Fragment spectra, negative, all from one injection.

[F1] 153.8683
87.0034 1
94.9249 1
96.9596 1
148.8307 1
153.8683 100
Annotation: Reads as inorganic or metal-containing ion. (p = 0.80). Retention time: 636 s. Energy setting: 35.

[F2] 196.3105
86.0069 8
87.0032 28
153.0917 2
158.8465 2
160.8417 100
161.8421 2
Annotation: Reads as inorganic or metal-containing ion. This scan alone may not settle the call. (p = 0.78). Retention time: 640 s. Energy setting: 35.

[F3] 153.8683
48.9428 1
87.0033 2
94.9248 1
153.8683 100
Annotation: Reads as inorganic or metal-containing ion. This scan alone may not settle the call. (p = 0.78). Retention time: 635 s. Energy setting: 35.

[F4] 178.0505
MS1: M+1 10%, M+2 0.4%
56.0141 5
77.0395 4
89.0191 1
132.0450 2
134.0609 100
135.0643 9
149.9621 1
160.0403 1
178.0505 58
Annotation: Tentatively Hippuric acid, O=C(O)CNC(=O)c1ccccc1 (C9H9NO3, [M-H]-). (p = 0.69). Retention time: 636 s. Energy setting: 35.
Fragment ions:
- 178.0505 = precursor
- 134.0609 = C8H8NO- (CO2 lost)
- 77.0395 = C6H5-
- 56.0141 = C2H2NO-
Candidates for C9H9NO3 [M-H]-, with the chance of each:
- Hippuric acid, O=C(O)CNC(=O)c1ccccc1 (69%)
- something else (31%)

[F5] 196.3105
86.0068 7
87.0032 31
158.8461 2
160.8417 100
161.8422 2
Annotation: Reads as inorganic or metal-containing ion. This scan alone may not settle the call. (p = 0.78). Retention time: 638 s. Energy setting: 35.

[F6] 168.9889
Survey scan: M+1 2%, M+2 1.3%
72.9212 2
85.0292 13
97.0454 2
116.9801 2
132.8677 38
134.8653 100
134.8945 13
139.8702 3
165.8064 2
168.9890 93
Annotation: Reads as inorganic or metal-containing ion. (p = 0.80). Retention time: 635 s. Energy setting: 35.

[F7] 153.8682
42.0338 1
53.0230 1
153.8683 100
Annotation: Reads as inorganic or metal-containing ion. This scan alone may not settle the call. (p = 0.78). Retention time: 633 s. Energy setting: 35.

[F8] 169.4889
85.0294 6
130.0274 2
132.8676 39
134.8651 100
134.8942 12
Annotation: Reads as inorganic or metal-containing ion. (p = 0.80). Retention time: 636 s. Energy setting: 35.

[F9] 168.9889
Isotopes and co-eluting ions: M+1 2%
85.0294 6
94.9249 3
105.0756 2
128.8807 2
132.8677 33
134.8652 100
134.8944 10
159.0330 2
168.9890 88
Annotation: Reads as inorganic or metal-containing ion. (p = 0.80). Retention time: 633 s. Energy setting: 35.

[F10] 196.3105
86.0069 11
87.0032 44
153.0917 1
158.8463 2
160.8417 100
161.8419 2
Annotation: Reads as inorganic or metal-containing ion. This scan alone may not settle the call. (p = 0.78). Retention time: 635 s. Energy setting: 35.

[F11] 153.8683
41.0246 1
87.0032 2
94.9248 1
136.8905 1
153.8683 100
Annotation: Reads as inorganic or metal-containing ion. This scan alone may not settle the call. (p = 0.78). Retention time: 638 s. Energy setting: 35.

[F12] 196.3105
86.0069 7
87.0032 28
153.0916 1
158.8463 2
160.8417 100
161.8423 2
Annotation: Reads as inorganic or metal-containing ion. This scan alone may not settle the call. (p = 0.78). Retention time: 634 s. Energy setting: 35.

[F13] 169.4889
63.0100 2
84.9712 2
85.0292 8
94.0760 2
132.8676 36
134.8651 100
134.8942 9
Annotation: Reads as inorganic or metal-containing ion. (p = 0.80). Retention time: 638 s. Energy setting: 35.

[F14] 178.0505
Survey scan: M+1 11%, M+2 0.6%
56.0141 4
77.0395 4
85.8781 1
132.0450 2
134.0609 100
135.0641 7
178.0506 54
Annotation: Tentatively Hippuric acid, O=C(O)CNC(=O)c1ccccc1 (C9H9NO3, [M-H]-). (p = 0.69). Retention time: 633 s. Energy setting: 35.
Fragment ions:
- 178.0506 = precursor
- 134.0609 = C8H8NO- (CO2 lost)
- 56.0141 = C2H2NO-
Candidates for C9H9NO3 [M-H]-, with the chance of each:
- Hippuric acid, O=C(O)CNC(=O)c1ccccc1 (69%)
- something else (31%)

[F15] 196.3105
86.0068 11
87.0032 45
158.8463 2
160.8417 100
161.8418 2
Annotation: Reads as inorganic or metal-containing ion. This scan alone may not settle the call. (p = 0.78). Retention time: 636 s. Energy setting: 35.

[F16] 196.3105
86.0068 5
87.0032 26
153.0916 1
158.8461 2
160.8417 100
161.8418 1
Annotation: Reads as inorganic or metal-containing ion. This scan alone may not settle the call. (p = 0.78). Retention time: 639 s. Energy setting: 35.

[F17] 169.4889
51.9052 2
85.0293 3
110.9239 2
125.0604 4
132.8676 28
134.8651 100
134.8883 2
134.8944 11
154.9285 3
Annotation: Reads as inorganic or metal-containing ion. (p = 0.80). Retention time: 639 s. Energy setting: 35.

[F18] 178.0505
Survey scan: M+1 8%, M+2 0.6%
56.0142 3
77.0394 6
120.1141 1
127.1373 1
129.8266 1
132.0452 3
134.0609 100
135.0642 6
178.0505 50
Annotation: Tentatively Hippuric acid, O=C(O)CNC(=O)c1ccccc1 (C9H9NO3, [M-H]-). (p = 0.69). Retention time: 635 s. Energy setting: 35.
Fragment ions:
- 178.0505 = precursor
- 134.0609 = C8H8NO- (CO2 lost)
- 77.0394 = C6H5-
Candidates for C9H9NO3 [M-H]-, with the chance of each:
- Hippuric acid, O=C(O)CNC(=O)c1ccccc1 (69%)
- something else (31%)

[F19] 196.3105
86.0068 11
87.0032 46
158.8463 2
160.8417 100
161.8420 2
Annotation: Reads as inorganic or metal-containing ion. This scan alone may not settle the call. (p = 0.78). Retention time: 637 s. Energy setting: 35.

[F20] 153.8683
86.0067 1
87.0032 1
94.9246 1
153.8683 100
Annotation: Reads as inorganic or metal-containing ion. This scan alone may not settle the call. (p = 0.78). Retention time: 639 s. Energy setting: 35.

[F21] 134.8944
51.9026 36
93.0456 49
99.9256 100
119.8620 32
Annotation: Reads as inorganic or metal-containing ion. (p = 0.65). Retention time: 633 s. Energy setting: 35.

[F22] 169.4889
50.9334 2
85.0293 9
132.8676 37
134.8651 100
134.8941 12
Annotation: Reads as inorganic or metal-containing ion. (p = 0.80). Retention time: 634 s. Energy setting: 35.

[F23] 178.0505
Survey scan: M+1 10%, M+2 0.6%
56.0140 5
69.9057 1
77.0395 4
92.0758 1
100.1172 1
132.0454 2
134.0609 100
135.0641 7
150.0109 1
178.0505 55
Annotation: Tentatively Hippuric acid, O=C(O)CNC(=O)c1ccccc1 (C9H9NO3, [M-H]-). (p = 0.69). Retention time: 634 s. Energy setting: 35.
Fragment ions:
- 178.0505 = precursor
- 134.0609 = C8H8NO- (CO2 lost)
- 77.0395 = C6H5-
- 56.0140 = C2H2NO-
Candidates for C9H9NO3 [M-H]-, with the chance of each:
- Hippuric acid, O=C(O)CNC(=O)c1ccccc1 (69%)
- something else (31%)

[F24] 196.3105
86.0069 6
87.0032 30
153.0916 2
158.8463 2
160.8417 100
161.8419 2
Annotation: Reads as inorganic or metal-containing ion. This scan alone may not settle the call. (p = 0.78). Retention time: 633 s. Energy setting: 35.

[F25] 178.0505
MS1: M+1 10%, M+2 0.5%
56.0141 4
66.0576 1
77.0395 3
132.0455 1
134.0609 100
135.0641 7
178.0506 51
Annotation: Tentatively Hippuric acid, O=C(O)CNC(=O)c1ccccc1 (C9H9NO3, [M-H]-). (p = 0.69). Retention time: 639 s. Energy setting: 35.
Fragment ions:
- 178.0506 = precursor
- 134.0609 = C8H8NO- (CO2 lost)
- 56.0141 = C2H2NO-
Candidates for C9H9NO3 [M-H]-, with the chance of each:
- Hippuric acid, O=C(O)CNC(=O)c1ccccc1 (69%)
- something else (31%)

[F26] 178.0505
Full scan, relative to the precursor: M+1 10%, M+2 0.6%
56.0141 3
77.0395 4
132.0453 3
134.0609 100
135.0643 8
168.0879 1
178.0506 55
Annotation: Tentatively Hippuric acid, O=C(O)CNC(=O)c1ccccc1 (C9H9NO3, [M-H]-). (p = 0.69). Retention time: 638 s. Energy setting: 35.
Fragment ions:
- 178.0506 = precursor
- 134.0609 = C8H8NO- (CO2 lost)
- 77.0395 = C6H5-
Candidates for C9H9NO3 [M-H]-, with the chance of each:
- Hippuric acid, O=C(O)CNC(=O)c1ccccc1 (69%)
- something else (31%)

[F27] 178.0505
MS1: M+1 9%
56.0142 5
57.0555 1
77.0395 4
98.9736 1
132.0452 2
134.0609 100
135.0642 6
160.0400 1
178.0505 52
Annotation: Tentatively Hippuric acid, O=C(O)CNC(=O)c1ccccc1 (C9H9NO3, [M-H]-). (p = 0.69). Retention time: 637 s. Energy setting: 35.
Fragment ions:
- 178.0505 = precursor
- 134.0609 = C8H8NO- (CO2 lost)
- 77.0395 = C6H5-
- 56.0142 = C2H2NO-
Candidates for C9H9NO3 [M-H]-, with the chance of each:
- Hippuric acid, O=C(O)CNC(=O)c1ccccc1 (69%)
- something else (31%)

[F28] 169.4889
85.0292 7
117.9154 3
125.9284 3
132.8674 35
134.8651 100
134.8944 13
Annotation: Reads as inorganic or metal-containing ion. (p = 0.80). Retention time: 637 s. Energy setting: 35.

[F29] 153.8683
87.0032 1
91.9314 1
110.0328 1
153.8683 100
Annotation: Reads as inorganic or metal-containing ion. This scan alone may not settle the call. (p = 0.78). Retention time: 637 s. Energy setting: 35.

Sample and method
MS platform: Thermo Orbitrap Exploris 480
Run type: pooled QC
Sample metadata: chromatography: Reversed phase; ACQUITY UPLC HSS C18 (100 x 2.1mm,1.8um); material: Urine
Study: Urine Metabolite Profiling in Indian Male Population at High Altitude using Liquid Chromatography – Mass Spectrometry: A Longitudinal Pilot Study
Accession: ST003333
